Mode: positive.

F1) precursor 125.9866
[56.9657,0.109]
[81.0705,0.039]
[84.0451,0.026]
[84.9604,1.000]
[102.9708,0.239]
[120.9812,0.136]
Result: Likely calcium adduct ion: CaC3H4NO2+. Confidence 0.65. It comes off at 128 s.

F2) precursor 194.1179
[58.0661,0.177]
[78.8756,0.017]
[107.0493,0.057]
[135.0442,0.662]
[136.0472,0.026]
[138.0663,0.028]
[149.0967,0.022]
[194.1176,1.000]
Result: Tentatively (4-carboxyphenyl)methyl-trimethylazanium, C[N+](C)(C)Cc1ccc(C(=O)O)cc1 (C11H16NO2, [M]+). Confidence 0.58. It comes off at 129 s.
Structure candidates for C11H16NO2 [M]+, most likely first: 0.58 (4-carboxyphenyl)methyl-trimethylazanium, C[N+](C)(C)Cc1ccc(C(=O)O)cc1; 0.06 (3-carboxyphenyl)methyl-trimethylazanium, C[N+](C)(C)Cc1cccc(C(=O)O)c1; 0.36 none of these
Peak formulas, by exact mass: m/z 194.1176 precursor; m/z 135.0442 C8H7O2+; m/z 107.0493 C7H7O+; m/z 58.0661 C3H8N+

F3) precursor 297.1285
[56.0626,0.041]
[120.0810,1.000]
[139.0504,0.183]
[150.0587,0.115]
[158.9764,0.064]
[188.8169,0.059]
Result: Fragments with one fitting formula: 139.0504 C6H7N2O2+, 120.0810 C8H10N+. Possible markers: 120.0810 (phenylalanine immonium). It comes off at 129 s.

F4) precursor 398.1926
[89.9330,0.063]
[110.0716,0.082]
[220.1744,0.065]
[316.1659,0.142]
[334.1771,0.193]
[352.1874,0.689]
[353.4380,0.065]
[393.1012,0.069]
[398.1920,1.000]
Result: Tentative composition C18H28N3O7+. Confidence 0.64. It comes off at 130 s.
Peak formulas, by exact mass: m/z 398.1920 precursor; m/z 352.1874 C17H26N3O5+; m/z 334.1771 C17H24N3O4+; m/z 316.1659 C17H22N3O3+; m/z 110.0716 C5H8N3+

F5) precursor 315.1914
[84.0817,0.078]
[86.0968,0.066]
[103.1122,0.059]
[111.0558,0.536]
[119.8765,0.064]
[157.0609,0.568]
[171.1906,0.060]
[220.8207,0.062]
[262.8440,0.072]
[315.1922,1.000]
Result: Tentative composition C15H27N2O5+. Another ion of the same compound would help confirm this. Confidence 0.71. It comes off at 131 s.
Peak formulas, by exact mass: m/z 315.1922 precursor; m/z 157.0609 C6H9N2O3+; m/z 111.0558 C5H7N2O+; m/z 103.1122 C6H15O+; m/z 86.0968 C5H12N+; m/z 84.0817 C5H10N+

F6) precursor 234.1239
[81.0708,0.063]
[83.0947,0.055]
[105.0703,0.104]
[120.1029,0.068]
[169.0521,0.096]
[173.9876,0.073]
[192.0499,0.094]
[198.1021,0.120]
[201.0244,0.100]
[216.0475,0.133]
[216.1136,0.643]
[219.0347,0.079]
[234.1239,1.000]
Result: Tentative composition C12H16N3O2+. Confidence 0.62. It comes off at 133 s.
Peak formulas, by exact mass: m/z 234.1239 precursor; m/z 216.1136 C12H14N3O+; m/z 198.1021 C12H12N3+; m/z 169.0521 C11H7NO+•; m/z 105.0703 C8H9+; m/z 81.0708 C6H9+

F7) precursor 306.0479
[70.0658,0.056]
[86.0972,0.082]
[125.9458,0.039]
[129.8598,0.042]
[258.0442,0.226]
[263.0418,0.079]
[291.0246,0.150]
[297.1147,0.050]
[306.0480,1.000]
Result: Precursor loses HNCO to 263.0418, CH4S to 258.0442. It comes off at 136 s.

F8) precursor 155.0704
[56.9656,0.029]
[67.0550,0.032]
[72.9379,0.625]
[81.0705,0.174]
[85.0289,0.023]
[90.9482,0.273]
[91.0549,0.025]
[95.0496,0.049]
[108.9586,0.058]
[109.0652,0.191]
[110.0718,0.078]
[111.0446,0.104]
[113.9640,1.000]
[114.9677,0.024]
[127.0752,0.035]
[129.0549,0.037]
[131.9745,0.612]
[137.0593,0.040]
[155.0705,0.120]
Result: Composition C8H11O3+; not identified further. Much of the strong signal is not assigned to this ion. It comes off at 136 s.

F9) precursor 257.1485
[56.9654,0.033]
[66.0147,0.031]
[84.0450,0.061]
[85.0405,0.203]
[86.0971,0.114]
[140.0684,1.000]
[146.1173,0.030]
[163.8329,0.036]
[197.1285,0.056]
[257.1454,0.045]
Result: Fragments with one fitting formula: 86.0971 C5H12N+, 84.0450 C4H6NO+. It comes off at 137 s.

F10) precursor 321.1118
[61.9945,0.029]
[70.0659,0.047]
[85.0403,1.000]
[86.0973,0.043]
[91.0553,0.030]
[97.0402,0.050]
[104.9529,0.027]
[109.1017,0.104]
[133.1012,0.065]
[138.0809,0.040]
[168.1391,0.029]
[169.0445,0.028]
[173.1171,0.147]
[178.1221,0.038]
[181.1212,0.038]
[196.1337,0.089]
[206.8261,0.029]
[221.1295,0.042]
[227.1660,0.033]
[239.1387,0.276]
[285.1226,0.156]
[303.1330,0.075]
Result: Fragments with one fitting formula: 133.1012 C10H13+, 109.1017 C8H13+, 97.0402 C4H5N2O+, 85.0403 C3H5N2O+. It comes off at 137 s.

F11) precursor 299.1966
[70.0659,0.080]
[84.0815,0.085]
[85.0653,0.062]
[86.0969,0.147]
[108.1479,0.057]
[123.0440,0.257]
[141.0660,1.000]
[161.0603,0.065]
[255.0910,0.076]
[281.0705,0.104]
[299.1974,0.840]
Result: Tentative composition C15H27N2O4+. Another ion of the same compound would help confirm this. Confidence 0.59. It comes off at 137 s.
Peak formulas, by exact mass: m/z 299.1974 precursor; m/z 161.0603 C10H9O2+; m/z 141.0660 C6H9N2O2+; m/z 123.0440 C7H7O2+; m/z 86.0969 C5H12N+; m/z 85.0653 C5H9O+; m/z 84.0815 C5H10N+; m/z 70.0659 C4H8N+

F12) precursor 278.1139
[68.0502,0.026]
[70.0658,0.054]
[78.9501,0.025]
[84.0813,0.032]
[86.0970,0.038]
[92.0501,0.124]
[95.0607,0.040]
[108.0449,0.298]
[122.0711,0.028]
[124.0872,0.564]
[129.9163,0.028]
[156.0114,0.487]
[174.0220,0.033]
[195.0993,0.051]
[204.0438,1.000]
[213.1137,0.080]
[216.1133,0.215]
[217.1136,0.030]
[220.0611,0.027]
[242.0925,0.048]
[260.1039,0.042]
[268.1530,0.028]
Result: Composition C13H16N3O4+; not identified further. A better scan would help confirm this. Much of the strong signal is not assigned to this ion. It comes off at 137 s.

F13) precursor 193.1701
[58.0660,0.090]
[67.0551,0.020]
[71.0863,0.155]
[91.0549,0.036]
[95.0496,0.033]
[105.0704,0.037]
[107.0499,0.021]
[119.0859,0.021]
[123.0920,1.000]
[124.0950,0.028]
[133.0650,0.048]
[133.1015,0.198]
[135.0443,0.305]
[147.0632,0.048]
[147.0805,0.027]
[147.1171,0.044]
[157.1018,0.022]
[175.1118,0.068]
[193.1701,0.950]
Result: Tentative composition C12H21N2+. Confidence 0.88. It comes off at 139 s.
Peak formulas, by exact mass: m/z 193.1701 precursor; m/z 147.1171 C11H15+; m/z 133.1015 C10H13+; m/z 123.0920 C7H11N2+; m/z 71.0863 C5H11+; m/z 58.0660 C3H8N+

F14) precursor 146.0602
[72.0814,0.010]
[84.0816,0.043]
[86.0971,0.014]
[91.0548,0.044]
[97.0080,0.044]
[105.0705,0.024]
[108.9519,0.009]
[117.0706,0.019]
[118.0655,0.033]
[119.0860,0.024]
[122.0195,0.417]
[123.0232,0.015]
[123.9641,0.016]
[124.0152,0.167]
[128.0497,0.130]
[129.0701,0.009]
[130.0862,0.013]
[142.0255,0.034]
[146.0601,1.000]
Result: Composition C9H8NO+; not identified further. It comes off at 139 s.

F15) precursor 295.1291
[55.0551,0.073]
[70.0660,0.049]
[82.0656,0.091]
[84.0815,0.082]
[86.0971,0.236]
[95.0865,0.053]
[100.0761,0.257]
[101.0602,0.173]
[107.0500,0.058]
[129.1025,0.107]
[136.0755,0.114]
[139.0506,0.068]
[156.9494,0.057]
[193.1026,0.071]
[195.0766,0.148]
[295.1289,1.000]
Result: Tentative composition C14H19N2O5+. Confidence 0.69. It comes off at 141 s.
Peak formulas, by exact mass: m/z 295.1289 precursor; m/z 195.0766 C9H11N2O3+; m/z 139.0506 C6H7N2O2+; m/z 136.0755 C8H10NO+; m/z 129.1025 C6H13N2O+; m/z 107.0500 C7H7O+; m/z 101.0602 C5H9O2+; m/z 100.0761 C5H10NO+; m/z 95.0865 C7H11+; m/z 86.0971 C5H12N+; m/z 84.0815 C5H10N+; m/z 82.0656 C5H8N+; m/z 70.0660 C4H8N+; m/z 55.0551 C4H7+

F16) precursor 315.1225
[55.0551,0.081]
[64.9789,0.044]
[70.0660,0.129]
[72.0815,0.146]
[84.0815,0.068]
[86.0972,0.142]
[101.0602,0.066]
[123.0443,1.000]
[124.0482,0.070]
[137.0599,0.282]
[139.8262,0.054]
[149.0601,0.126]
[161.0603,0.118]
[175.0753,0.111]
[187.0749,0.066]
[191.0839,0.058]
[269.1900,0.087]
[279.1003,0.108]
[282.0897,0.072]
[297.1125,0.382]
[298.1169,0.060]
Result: Precursor loses H2O to 297.1125. Fragments with one fitting formula: 123.0443 C7H7O2+, 101.0602 C5H9O2+. It comes off at 141 s.

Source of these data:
Sample origin: Rattus norvegicus
Instrument: Q Exactive
Sample metadata: strain: Sprague Dawley; latitude and longitude as deposited: 42.06 N, 87.67 W; treatment: prebiotic diet (GOS and polydextrose); extract: methanol-water methanol-water (1:1); material: feces; method: C18 reverse phase, positive mode, Q Exactive; time: time point 2
Dataset: ONR Primary - Stool and Plasma
